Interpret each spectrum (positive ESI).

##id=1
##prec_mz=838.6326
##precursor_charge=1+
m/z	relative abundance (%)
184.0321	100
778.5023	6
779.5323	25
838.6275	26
Likely formula C48H88NO8P ([M+H]+, ion C48H89NO8P+). Likely class: Glycerophospholipids. Estimated probability 0.73. Elutes at 21.6 min.

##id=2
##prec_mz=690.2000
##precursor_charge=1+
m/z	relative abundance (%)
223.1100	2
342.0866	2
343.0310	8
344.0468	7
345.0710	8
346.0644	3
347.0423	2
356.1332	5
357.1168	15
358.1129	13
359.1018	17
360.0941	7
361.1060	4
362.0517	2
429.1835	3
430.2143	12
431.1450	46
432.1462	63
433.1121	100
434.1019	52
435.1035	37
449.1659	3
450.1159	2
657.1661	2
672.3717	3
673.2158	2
Tentative formulas, best first: C32H36NO16+ 0.15. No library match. Elutes at 21.8 min.

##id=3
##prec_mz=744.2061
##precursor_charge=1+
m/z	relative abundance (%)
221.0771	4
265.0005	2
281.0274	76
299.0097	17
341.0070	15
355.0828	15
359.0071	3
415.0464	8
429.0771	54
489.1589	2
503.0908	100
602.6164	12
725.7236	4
Likely siloxane background ion. This scan alone may not settle the call. Estimated probability 0.93. Elutes at 22.4 min.

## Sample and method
MS platform: LTQ Velos ETD
This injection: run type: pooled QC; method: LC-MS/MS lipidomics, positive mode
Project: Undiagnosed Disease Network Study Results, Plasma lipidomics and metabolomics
